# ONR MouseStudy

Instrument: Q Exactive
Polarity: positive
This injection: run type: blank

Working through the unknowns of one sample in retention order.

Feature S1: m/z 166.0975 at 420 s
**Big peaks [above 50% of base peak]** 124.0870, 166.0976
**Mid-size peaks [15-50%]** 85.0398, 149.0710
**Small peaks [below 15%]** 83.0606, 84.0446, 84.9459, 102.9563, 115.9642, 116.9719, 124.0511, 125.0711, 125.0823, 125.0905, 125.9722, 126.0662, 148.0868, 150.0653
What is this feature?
Ion C8H12N3O+, likely [M+H]+ of C8H11N3O; structure open. (p = 0.85).
Chance of each structure for C8H11N3O [M+H]+: N-(2,5-dimethylpyrimidin-4-yl)acetamide, CC(=O)Nc1nc(C)ncc1C (in silico), p=0.09; CC(=O)Nc1cnc(C)nc1C (in silico), p=0.04; CC(=O)Nc1nc(C)cnc1C (in silico), p=0.04; other, p=0.83
Fragment ions: 166.0976 C8H12N3O+ (precursor); 150.0653 C7H8N3O+ (CH4 lost); 149.0710 C8H9N2O+ (NH3 lost); 126.0662 C5H8N3O+ (C3H4 lost); 125.0711 C6H9N2O+ (C2H3N lost); 124.0870 C6H10N3+ (C2H2O lost); 85.0398 C3H5N2O+ (C5H7N lost); 84.0446 C4H6NO+ (C4H6N2 lost)

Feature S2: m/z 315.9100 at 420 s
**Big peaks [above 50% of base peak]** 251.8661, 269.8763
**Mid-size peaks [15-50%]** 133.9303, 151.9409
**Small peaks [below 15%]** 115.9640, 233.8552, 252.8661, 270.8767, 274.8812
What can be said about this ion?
Likely inorganic or metal-containing ion. (p = 0.80)

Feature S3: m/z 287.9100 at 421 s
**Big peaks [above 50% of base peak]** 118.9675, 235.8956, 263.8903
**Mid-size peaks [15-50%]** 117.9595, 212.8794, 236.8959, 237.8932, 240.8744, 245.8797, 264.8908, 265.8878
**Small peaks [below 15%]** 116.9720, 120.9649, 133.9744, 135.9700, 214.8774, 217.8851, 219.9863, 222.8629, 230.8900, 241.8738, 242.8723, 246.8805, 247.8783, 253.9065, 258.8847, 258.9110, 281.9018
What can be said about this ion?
Likely inorganic or metal-containing ion. (p = 0.80)

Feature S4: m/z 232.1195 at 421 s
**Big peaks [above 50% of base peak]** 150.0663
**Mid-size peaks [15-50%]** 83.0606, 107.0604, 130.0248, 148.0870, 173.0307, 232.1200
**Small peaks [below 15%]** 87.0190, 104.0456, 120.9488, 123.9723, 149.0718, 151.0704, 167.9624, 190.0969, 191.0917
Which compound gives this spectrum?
Ion C11H14N5O+, likely [M+H]+ of C11H13N5O; structure open. (p = 0.84).
Fragment ions: 232.1200 C11H14N5O+ (precursor); 190.0969 C10H12N3O+ (CH2N2 lost); 150.0663 C7H8N3O+ (C4H6N2 lost); 148.0870 C8H10N3+ (C3H4N2O lost); 107.0604 C6H7N2+; 83.0606 C4H7N2+

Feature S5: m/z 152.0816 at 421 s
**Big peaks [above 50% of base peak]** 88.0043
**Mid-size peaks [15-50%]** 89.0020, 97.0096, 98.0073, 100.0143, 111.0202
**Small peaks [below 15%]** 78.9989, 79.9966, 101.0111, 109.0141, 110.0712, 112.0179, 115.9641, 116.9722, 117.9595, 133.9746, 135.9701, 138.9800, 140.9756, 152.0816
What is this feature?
Ion formula probably C7H10N3O+. This spectrum alone may not be enough to confirm it. Some main peaks are unassigned, so the spectrum may be mixed.

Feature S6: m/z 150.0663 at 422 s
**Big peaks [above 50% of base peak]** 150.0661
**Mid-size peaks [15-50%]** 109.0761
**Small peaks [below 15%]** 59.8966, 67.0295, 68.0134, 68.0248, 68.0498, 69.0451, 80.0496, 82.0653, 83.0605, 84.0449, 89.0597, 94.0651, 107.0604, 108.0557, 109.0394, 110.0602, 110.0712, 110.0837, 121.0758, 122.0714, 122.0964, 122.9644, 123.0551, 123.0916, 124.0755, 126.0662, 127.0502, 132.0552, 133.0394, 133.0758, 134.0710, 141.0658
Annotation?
Ion C7H8N3O+, likely [M+H]+ of C7H7N3O; structure open. (p = 0.75).
Fragment ions: 150.0661 C7H8N3O+ (precursor); 133.0394 C7H5N2O+ (NH3 lost); 132.0552 C7H6N3+ (H2O lost); 123.0551 C6H7N2O+ (HCN lost); 122.0714 C6H8N3+ (CO lost); 110.0602 C6H8NO+ (CN2 lost); 109.0394 C5H5N2O+ (C2H3N lost); 108.0557 C5H6N3+ (C2H2O lost); 107.0604 C6H7N2+ (HNCO lost); 94.0651 C6H8N+ (CN2O lost); 84.0449 C4H6NO+ (C3H2N2 lost); 83.0605 C4H7N2+ (C3HNO lost); 82.0653 C5H8N+ (C2N2O lost); 80.0496 C5H6N+ (C2H2N2O lost); 69.0451 C3H5N2+ (C4H3NO lost); 68.0498 C4H6N+ (C3H2N2O lost); 68.0134 C3H2NO+ (C4H6N2 lost); 67.0295 C3H3N2+ (C4H5NO lost)

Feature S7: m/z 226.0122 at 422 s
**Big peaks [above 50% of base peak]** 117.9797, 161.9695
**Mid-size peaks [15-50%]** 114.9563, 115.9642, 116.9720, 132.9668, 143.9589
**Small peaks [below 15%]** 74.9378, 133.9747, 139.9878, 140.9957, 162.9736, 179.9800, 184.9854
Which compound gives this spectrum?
Likely inorganic or metal-containing ion. (p = 0.80)

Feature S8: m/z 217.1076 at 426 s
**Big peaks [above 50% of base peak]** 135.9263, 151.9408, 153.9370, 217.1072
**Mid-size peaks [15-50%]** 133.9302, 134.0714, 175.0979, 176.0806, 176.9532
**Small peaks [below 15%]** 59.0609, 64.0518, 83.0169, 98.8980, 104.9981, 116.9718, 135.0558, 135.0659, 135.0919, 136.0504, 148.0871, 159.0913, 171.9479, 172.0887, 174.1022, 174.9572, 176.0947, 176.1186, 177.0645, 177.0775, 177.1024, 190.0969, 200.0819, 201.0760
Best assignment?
Ion formula probably C11H13N4O+. This spectrum alone may not be enough to confirm it. Some main peaks are unassigned, so the spectrum may be mixed.
